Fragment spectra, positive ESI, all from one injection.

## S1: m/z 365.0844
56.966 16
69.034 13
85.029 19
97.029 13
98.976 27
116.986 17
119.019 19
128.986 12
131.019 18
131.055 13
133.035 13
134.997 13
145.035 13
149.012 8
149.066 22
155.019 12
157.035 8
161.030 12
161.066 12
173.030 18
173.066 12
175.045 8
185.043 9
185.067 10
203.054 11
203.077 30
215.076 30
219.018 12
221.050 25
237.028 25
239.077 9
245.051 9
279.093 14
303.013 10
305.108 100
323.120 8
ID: Fragments with one fitting formula: 97.029 C5H5O2+. No formula scored well. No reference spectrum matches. CE 27.5.

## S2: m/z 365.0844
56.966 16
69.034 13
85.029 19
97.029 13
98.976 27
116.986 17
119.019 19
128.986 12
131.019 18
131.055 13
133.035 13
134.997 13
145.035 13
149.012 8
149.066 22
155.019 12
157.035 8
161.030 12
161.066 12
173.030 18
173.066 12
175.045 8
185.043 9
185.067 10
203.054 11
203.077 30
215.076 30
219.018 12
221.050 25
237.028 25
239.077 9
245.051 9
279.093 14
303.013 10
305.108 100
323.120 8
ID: Fragments with one fitting formula: 97.029 C5H5O2+. No formula scored well. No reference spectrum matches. CE 27.5.

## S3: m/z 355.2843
55.055 28 C4H7+
57.034 11 C3H5O+
57.071 10 C4H9+
67.055 84 C5H7+
69.071 50 C5H9+
70.066 8
73.048 7
79.055 35 C6H7+
81.071 100 C6H9+
82.074 8
83.086 35 C6H11+
88.076 15
91.053 8 C7H7+
91.058 24
93.071 34 C7H9+
95.086 73 C7H11+
97.065 7 C6H9O+
97.102 16 C7H13+
105.070 18 C8H9+
107.086 28 C8H11+
109.102 42 C8H13+
119.086 16 C9H11+
121.101 24 C9H13+
123.117 18 C9H15+
133.101 17 C10H13+
135.117 18 C10H15+
137.132 11 C10H17+
147.117 11 C11H15+
149.133 12 C11H17+
161.132 14 C12H17+
163.148 7 C12H19+
245.226 40 C18H29+
263.237 27 C18H31O+
268.978 12
285.009 12
337.273 21 C21H37O3+
ID: Likely formula C21H38O4 ([M+H]+, ion C21H39O4+). Confidence 0.94. CE 27.5.

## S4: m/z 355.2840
55.055 44 C4H7+
57.034 11 C3H5O+
57.071 14 C4H9+
67.055 67 C5H7+
69.071 47 C5H9+
79.055 23 C6H7+
81.071 100 C6H9+
83.086 31 C6H11+
85.066 7 C5H9O+
91.054 21 C7H7+
93.070 35 C7H9+
95.086 98 C7H11+
97.065 11 C6H9O+
97.102 22 C7H13+
105.070 14 C8H9+
107.086 24 C8H11+
109.102 41 C8H13+
111.117 6 C8H15+
119.086 12 C9H11+
121.101 32 C9H13+
123.117 20 C9H15+
131.085 6 C10H11+
133.101 20 C10H13+
135.117 19 C10H15+
137.133 9 C10H17+
147.117 14 C11H15+
149.133 12 C11H17+
159.117 5 C12H15+
161.132 13 C12H17+
163.148 11 C12H19+
165.164 6 C12H21+
175.149 11 C13H19+
245.226 36 C18H29+
247.084 7
263.237 46 C18H31O+
337.275 28
ID: Ion formula C21H39O4+; adduct and structure open. Confidence 1.00. CE 27.5.

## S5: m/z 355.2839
55.055 40 C4H7+
57.034 21 C3H5O+
57.071 17 C4H9+
67.055 70 C5H7+
69.071 51 C5H9+
79.055 26 C6H7+
81.071 100 C6H9+
83.086 39 C6H11+
91.054 19 C7H7+
93.070 40 C7H9+
95.086 79 C7H11+
97.065 10 C6H9O+
97.102 25 C7H13+
105.070 23 C8H9+
107.086 22 C8H11+
109.102 50 C8H13+
111.117 10 C8H15+
119.086 18 C9H11+
121.101 30 C9H13+
123.117 23 C9H15+
133.101 18 C10H13+
135.117 20 C10H15+
137.132 11 C10H17+
147.117 12 C11H15+
149.133 12 C11H17+
151.148 10 C11H19+
161.133 17 C12H17+
163.148 17 C12H19+
165.164 6 C12H21+
175.149 12 C13H19+
179.181 8
189.164 9 C14H21+
245.227 35 C18H29+
263.237 43 C18H31O+
337.273 25
355.285 26 precursor
ID: Ion formula C21H39O4+; adduct and structure open. Confidence 1.00. CE 27.5.

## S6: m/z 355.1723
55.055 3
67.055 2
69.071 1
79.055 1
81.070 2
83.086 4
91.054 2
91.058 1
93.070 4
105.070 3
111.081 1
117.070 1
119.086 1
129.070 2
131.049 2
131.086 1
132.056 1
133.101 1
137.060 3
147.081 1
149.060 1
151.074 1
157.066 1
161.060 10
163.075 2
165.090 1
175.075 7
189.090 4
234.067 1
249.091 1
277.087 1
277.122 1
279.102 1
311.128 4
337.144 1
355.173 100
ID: Fragments with one fitting formula: 137.060 C8H9O2+, 132.056 C7H6N3+, 131.086 C10H11+, 129.070 C10H9+, 119.086 C9H11+, 117.070 C9H9+, 111.081 C7H11O+, 105.070 C8H9+, 93.070 C7H9+, 91.054 C7H7+, 81.070 C6H9+. Commonly read as 91.054 (benzyl or tropylium), though other structures fit. No formula scored well. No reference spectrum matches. CE 27.5.

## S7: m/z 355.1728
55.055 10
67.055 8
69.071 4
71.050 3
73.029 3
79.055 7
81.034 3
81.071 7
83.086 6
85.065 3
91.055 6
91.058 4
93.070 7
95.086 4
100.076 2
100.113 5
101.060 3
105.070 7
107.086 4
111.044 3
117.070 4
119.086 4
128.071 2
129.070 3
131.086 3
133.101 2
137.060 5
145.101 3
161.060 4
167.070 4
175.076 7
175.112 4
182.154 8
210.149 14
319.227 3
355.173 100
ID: Fragments with one fitting formula: 145.101 C11H13+, 133.101 C10H13+, 131.086 C10H11+, 129.070 C10H9+, 128.071 C6H10NO2+, 119.086 C9H11+, 117.070 C9H9+, 111.044 C6H7O2+, 107.086 C8H11+, 105.070 C8H9+, 101.060 C5H9O2+, 100.113 C6H14N+, 100.076 C5H10NO+, 95.086 C7H11+, 93.070 C7H9+, 91.055 C7H7+, 85.065 C5H9O+. Commonly read as 91.055 (benzyl or tropylium), though other structures fit. No formula scored well. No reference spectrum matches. CE 27.5.

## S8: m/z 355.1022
55.019 2
56.966 2
69.034 2
69.909 9
73.047 7
79.055 2
81.071 1
85.029 2
89.039 3
91.058 21
97.029 3
107.050 2
117.034 5 C8H5O+
133.029 17 C8H5O2+
135.044 8 C8H7O2+
137.060 5 C8H9O2+
145.029 4
146.992 2
150.031 2
153.019 2
163.039 45 C9H7O3+
178.026 11 C9H6O4+•
193.050 100 C10H9O4+
268.979 4
285.009 5
303.020 2
ID: Tentatively Chlorogenic Acid, O=C(C=Cc1ccc(O)c(O)c1)OC1CC(O)(C(=O)O)CC(O)C1O or a related isomer (C16H18O9, [M+H]+). Confidence 0.52. CE 27.5.
Chance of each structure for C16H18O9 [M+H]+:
Chlorogenic Acid, O=C(C=Cc1ccc(O)c(O)c1)OC1CC(O)(C(=O)O)CC(O)C1O 0.37
Scopolin, COc1cc2ccc(=O)oc2cc1OC1OC(CO)C(O)C(O)C1O 0.12
Magnolioside, COc1cc2oc(=O)ccc2cc1OC1OC(CO)C(O)C(O)C1O 0.05
other 0.46

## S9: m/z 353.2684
55.055 19 C4H7+
67.055 23 C5H7+
69.071 25 C5H9+
79.055 18 C6H7+
81.071 100 C6H9+
83.086 9 C6H11+
85.065 12 C5H9O+
91.054 9 C7H7+
93.070 29 C7H9+
95.086 37 C7H11+
97.065 8 C6H9O+
99.081 41 C6H11O+
105.070 36 C8H9+
107.086 28 C8H11+
109.065 14 C7H9O+
109.102 41 C8H13+
119.086 30 C9H11+
121.101 22 C9H13+
123.081 11 C8H11O+
123.117 12 C9H15+
133.101 15 C10H13+
135.117 17 C10H15+
145.101 12 C11H13+
147.117 21 C11H15+
151.112 12 C10H15O+
159.117 8 C12H15+
161.133 47 C12H17+
167.070 9 C9H11O3+
171.116 9 C13H15+
179.143 9 C12H19O+
207.138 28 C13H19O2+
237.185 17 C15H25O2+
243.158 9
317.247 15 C21H33O2+
321.110 8
335.258 18 C21H35O3+
ID: Likely formula C21H36O4 ([M+H]+, ion C21H37O4+). Confidence 0.84. CE 27.5.
Chance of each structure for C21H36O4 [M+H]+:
CCC1OC(=O)C(C)CC(C)C(O)C(C)CC(C)C(=O)C(C)=CC1C 0.06
CCC1OC(=O)C(C)C(O)C(C)CC(C)CC(C)C(=O)C(C)=CC1C 0.05
other 0.89

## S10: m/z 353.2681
55.055 14 C4H7+
57.034 6 C3H5O+
57.071 7 C4H9+
67.055 100 C5H7+
69.071 12 C5H9+
79.055 40 C6H7+
81.071 96 C6H9+
83.086 8 C6H11+
91.055 24 C7H7+
93.070 53 C7H9+
95.086 80 C7H11+
105.070 17 C8H9+
107.079 6
107.086 45 C8H11+
109.101 40 C8H13+
117.070 7 C9H9+
119.085 11 C9H11+
121.102 33 C9H13+
123.117 24 C9H15+
131.085 19 C10H11+
133.102 14 C10H13+
135.117 15 C10H15+
137.132 7 C10H17+
145.101 12 C11H13+
147.117 9 C11H15+
149.133 20 C11H17+
159.117 15 C12H15+
161.132 8 C12H17+
163.148 10 C12H19+
173.132 15 C13H17+
177.164 5 C13H21+
187.148 8 C14H19+
243.211 22 C18H27+
261.221 73 C18H29O+
335.258 6 C21H35O3+
353.270 14 precursor
ID: Tentatively the lipid MG 18:3 (C21H36O4, [M+H]+). Confidence 0.57. CE 27.5.

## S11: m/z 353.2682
55.055 18 C4H7+
57.034 5 C3H5O+
57.071 7 C4H9+
67.055 99 C5H7+
69.071 12 C5H9+
71.050 7 C4H7O+
79.055 46 C6H7+
81.071 100 C6H9+
83.086 6 C6H11+
91.055 30 C7H7+
93.070 65 C7H9+
95.050 8 C6H7O+
95.086 73 C7H11+
97.065 7 C6H9O+
105.070 19 C8H9+
107.086 36 C8H11+
109.102 40 C8H13+
117.070 8 C9H9+
119.086 13 C9H11+
121.101 35 C9H13+
123.117 18 C9H15+
131.086 26 C10H11+
133.102 12 C10H13+
135.117 25 C10H15+
145.101 13 C11H13+
147.117 11 C11H15+
149.132 21 C11H17+
151.148 5 C11H19+
159.117 14 C12H15+
161.132 9 C12H17+
163.148 15 C12H19+
173.133 14 C13H17+
243.210 20 C18H27+
261.221 86 C18H29O+
335.258 7 C21H35O3+
353.268 14 precursor
ID: Tentatively the lipid MG 18:3 (C21H36O4, [M+H]+). Confidence 0.57. CE 27.5.

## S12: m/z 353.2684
53.039 3
55.055 12 C4H7+
57.034 4 C3H5O+
57.071 5 C4H9+
67.055 93 C5H7+
69.071 7 C5H9+
79.055 41 C6H7+
81.071 100 C6H9+
83.086 5 C6H11+
91.055 19 C7H7+
93.070 56 C7H9+
95.086 67 C7H11+
97.102 4
105.070 16 C8H9+
107.086 29 C8H11+
109.102 37 C8H13+
117.070 8 C9H9+
119.086 14 C9H11+
121.101 26 C9H13+
123.117 17 C9H15+
131.086 16 C10H11+
133.101 11 C10H13+
135.117 25 C10H15+
137.132 10 C10H17+
145.101 14 C11H13+
147.117 9 C11H15+
149.133 19 C11H17+
159.118 13 C12H15+
161.133 7 C12H17+
163.148 11 C12H19+
173.133 10 C13H17+
187.149 7 C14H19+
243.211 16 C18H27+
261.221 81 C18H29O+
335.257 9
353.267 15 precursor
ID: Tentatively the lipid MG 18:3 (C21H36O4, [M+H]+). Confidence 0.57. CE 27.5.

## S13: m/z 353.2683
55.055 15 C4H7+
57.034 7 C3H5O+
67.055 99 C5H7+
69.071 16 C5H9+
69.904 12
69.909 7
79.055 46 C6H7+
81.071 100 C6H9+
83.086 7 C6H11+
91.055 19 C7H7+
93.070 57 C7H9+
95.086 67 C7H11+
105.070 14 C8H9+
107.086 38 C8H11+
109.102 34 C8H13+
117.070 8 C9H9+
119.086 14 C9H11+
121.101 26 C9H13+
123.117 17 C9H15+
131.085 17 C10H11+
133.101 11 C10H13+
135.117 26 C10H15+
137.132 10 C10H17+
145.101 17 C11H13+
147.117 11 C11H15+
149.132 16 C11H17+
159.117 14 C12H15+
161.132 6 C12H17+
163.148 11 C12H19+
173.133 16 C13H17+
187.148 9 C14H19+
243.211 16 C18H27+
261.221 72 C18H29O+
279.232 6 C18H31O2+
335.257 5
353.268 15 precursor
ID: Tentatively the lipid MG 18:3 (C21H36O4, [M+H]+). Confidence 0.57. CE 27.5.

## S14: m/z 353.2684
53.039 5 C4H5+
55.055 20 C4H7+
67.055 97 C5H7+
69.071 16 C5H9+
79.055 59 C6H7+
81.071 100 C6H9+
83.086 8 C6H11+
91.055 27 C7H7+
93.070 60 C7H9+
95.050 5 C6H7O+
95.086 71 C7H11+
97.065 5 C6H9O+
105.071 21 C8H9+
107.086 43 C8H11+
109.065 5 C7H9O+
109.101 28 C8H13+
117.070 10 C9H9+
119.086 17 C9H11+
121.102 29 C9H13+
123.117 14 C9H15+
131.086 24 C10H11+
133.101 15 C10H13+
135.117 28 C10H15+
137.133 7 C10H17+
145.101 16 C11H13+
147.118 8 C11H15+
149.133 18 C11H17+
151.148 4 C11H19+
159.117 16 C12H15+
161.133 12 C12H17+
163.148 15 C12H19+
173.132 15 C13H17+
187.148 11 C14H19+
233.228 7
243.211 24 C18H27+
261.221 67 C18H29O+
ID: Tentatively the lipid MG 18:3 (C21H36O4, [M+H]+). Confidence 0.57. CE 27.5.

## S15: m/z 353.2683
55.055 19 C4H7+
57.071 9 C4H9+
67.055 97 C5H7+
69.071 18 C5H9+
79.055 45 C6H7+
81.071 100 C6H9+
83.086 10 C6H11+
91.055 24 C7H7+
93.070 61 C7H9+
95.050 6 C6H7O+
95.086 63 C7H11+
97.065 7 C6H9O+
105.070 19 C8H9+
107.086 48 C8H11+
109.102 44 C8H13+
117.070 15 C9H9+
119.086 20 C9H11+
121.101 37 C9H13+
123.117 21 C9H15+
131.085 27 C10H11+
133.101 13 C10H13+
135.117 26 C10H15+
137.133 5 C10H17+
145.101 18 C11H13+
147.117 10 C11H15+
149.132 19 C11H17+
159.117 13 C12H15+
161.133 9 C12H17+
163.148 14 C12H19+
173.132 20 C13H17+
175.149 6 C13H19+
187.148 13 C14H19+
243.210 19
261.221 84 C18H29O+
335.257 9
353.269 17 precursor
ID: Tentatively the lipid MG 18:3 (C21H36O4, [M+H]+). Confidence 0.57. CE 27.5.

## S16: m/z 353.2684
55.055 13 C4H7+
57.034 5 C3H5O+
57.071 8 C4H9+
67.055 99 C5H7+
69.071 17 C5H9+
79.055 53 C6H7+
81.071 100 C6H9+
83.086 8 C6H11+
91.055 26 C7H7+
93.070 79 C7H9+
95.050 5 C6H7O+
95.086 76 C7H11+
105.070 21 C8H9+
107.086 36 C8H11+
109.101 42 C8H13+
117.070 14 C9H9+
119.086 19 C9H11+
121.101 38 C9H13+
123.117 24 C9H15+
131.086 23 C10H11+
133.101 15 C10H13+
135.117 34 C10H15+
137.133 8 C10H17+
145.101 21 C11H13+
147.117 16 C11H15+
149.132 23 C11H17+
159.117 17 C12H15+
161.133 10 C12H17+
163.148 16 C12H19+
173.133 17 C13H17+
187.148 12 C14H19+
233.226 5 C17H29+
243.210 18 C18H27+
261.221 94 C18H29O+
335.257 7 C21H35O3+
353.269 21 precursor
ID: Tentatively the lipid MG 18:3 (C21H36O4, [M+H]+). Confidence 0.57. CE 27.5.

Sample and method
Species named by the depositors: Triadica sebifera
Instrument: Q Exactive
Title: Reference metabolome of Triadica sebifera, several tissues, redundant spectra removed
